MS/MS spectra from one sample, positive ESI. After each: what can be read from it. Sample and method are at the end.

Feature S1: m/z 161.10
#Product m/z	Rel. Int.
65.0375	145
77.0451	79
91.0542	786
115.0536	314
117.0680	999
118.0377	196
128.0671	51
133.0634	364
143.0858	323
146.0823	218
No formula scored well. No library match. RT 1066 s.

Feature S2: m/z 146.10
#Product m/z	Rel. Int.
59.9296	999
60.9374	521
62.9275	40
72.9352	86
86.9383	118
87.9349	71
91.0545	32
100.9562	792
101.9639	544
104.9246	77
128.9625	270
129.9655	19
Likely inorganic or metal-containing ion. (p = 0.80). RT 1076 s.

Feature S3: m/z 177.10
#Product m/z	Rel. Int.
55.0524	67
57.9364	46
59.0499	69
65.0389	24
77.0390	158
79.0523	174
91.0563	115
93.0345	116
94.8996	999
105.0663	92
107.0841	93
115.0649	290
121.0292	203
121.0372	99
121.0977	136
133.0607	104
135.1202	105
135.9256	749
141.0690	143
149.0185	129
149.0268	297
Low-mass fragments fit 105.0663 C3H9N2O2+. No formula scored well. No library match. RT 1089 s.

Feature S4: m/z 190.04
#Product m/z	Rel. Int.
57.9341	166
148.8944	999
Likely inorganic or metal-containing ion. A better scan would help confirm this. (p = 0.78). RT 1065 s.

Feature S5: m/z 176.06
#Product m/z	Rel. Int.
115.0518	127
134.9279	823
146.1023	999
Likely inorganic or metal-containing ion. A better scan would help confirm this. (p = 0.78). RT 1062 s.

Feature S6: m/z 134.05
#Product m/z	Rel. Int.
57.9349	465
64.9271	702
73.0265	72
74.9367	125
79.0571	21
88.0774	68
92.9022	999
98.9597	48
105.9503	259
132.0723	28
Likely inorganic or metal-containing ion. (p = 0.80). RT 1063 s.

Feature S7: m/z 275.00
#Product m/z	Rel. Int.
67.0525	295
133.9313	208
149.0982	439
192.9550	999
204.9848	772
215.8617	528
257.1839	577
Likely inorganic or metal-containing ion. A better scan would help confirm this. (p = 0.78). RT 1064 s.

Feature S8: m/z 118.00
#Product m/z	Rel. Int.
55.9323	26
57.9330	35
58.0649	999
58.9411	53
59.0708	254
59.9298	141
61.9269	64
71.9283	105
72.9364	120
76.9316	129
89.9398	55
Likely inorganic or metal-containing ion. A better scan would help confirm this. (p = 0.78). RT 1082 s.

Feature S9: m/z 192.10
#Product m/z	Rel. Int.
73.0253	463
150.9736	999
Likely inorganic or metal-containing ion. A better scan would help confirm this. (p = 0.78). RT 1089 s.

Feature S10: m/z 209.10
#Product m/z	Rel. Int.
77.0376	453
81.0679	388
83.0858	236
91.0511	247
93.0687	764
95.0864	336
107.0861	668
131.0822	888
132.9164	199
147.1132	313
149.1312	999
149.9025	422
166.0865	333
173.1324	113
Likely inorganic or metal-containing ion. A better scan would help confirm this. (p = 0.78). RT 1067 s.

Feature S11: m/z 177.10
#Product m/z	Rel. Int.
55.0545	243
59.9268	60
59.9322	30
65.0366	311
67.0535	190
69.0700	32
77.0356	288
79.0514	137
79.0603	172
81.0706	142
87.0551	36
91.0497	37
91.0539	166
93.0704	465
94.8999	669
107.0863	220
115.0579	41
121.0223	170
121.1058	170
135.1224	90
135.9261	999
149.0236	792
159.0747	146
Low-mass fragments fit 91.0539 C7H7+, 55.0545 C4H7+. Often a marker: 91.0539 (benzyl or tropylium); isomers are possible. No formula scored well. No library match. RT 1066 s.

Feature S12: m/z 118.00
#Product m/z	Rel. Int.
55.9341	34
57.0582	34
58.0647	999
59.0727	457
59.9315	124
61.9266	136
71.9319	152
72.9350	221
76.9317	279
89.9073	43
Likely inorganic or metal-containing ion. A better scan would help confirm this. (p = 0.78). RT 1058 s.

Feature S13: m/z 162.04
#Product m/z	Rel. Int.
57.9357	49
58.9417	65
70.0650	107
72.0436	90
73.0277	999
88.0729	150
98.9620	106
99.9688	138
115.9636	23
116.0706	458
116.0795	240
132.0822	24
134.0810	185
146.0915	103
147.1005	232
No formula scored well. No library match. RT 1075 s.

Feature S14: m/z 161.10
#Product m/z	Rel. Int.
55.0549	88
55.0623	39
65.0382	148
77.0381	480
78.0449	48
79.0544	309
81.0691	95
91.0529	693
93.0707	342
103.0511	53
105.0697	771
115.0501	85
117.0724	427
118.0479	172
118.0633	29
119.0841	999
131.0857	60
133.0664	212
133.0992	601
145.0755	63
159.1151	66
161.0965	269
No formula scored well. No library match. RT 1089 s.

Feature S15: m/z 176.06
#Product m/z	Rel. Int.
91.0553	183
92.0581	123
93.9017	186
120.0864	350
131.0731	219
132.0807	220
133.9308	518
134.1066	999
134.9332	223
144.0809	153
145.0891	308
No formula scored well. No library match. RT 1088 s.

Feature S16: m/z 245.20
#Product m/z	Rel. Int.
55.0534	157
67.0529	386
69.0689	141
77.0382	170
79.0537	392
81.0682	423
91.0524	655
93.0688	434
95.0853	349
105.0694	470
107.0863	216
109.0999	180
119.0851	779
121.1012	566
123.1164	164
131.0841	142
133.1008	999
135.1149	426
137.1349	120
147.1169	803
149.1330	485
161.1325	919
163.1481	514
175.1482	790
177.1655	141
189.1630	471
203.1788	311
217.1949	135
Likely inorganic or metal-containing ion. A better scan would help confirm this. (p = 0.78). RT 1090 s.

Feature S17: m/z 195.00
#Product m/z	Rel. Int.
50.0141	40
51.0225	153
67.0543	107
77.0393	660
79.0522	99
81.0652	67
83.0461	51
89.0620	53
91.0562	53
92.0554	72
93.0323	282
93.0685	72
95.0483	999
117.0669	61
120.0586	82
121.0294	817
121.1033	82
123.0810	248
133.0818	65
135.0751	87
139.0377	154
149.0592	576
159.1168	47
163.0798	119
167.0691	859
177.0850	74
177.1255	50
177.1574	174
No formula scored well. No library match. RT 1090 s.

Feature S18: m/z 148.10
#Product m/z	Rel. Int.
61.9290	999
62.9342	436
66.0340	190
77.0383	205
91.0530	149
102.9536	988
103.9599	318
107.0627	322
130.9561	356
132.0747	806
Likely inorganic or metal-containing ion. (p = 0.80). RT 1081 s.

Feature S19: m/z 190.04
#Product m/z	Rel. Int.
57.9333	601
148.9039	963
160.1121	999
Likely inorganic or metal-containing ion. A better scan would help confirm this. (p = 0.78). RT 1068 s.

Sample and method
Organism: Mus musculus
Acquired on: ABI Sciex 5600 TripleTOF
Study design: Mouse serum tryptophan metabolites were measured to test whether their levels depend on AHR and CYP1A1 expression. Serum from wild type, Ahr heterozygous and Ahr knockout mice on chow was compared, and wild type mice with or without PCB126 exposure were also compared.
Sample: treatment: none (chow diet); material: serum; genotype: Ahr heterozygous (Ahr+/-); chromatography: Reversed phase; ACQUITY UPLC BEH C18 (100 x 2.1mm,1.7um)
Dataset: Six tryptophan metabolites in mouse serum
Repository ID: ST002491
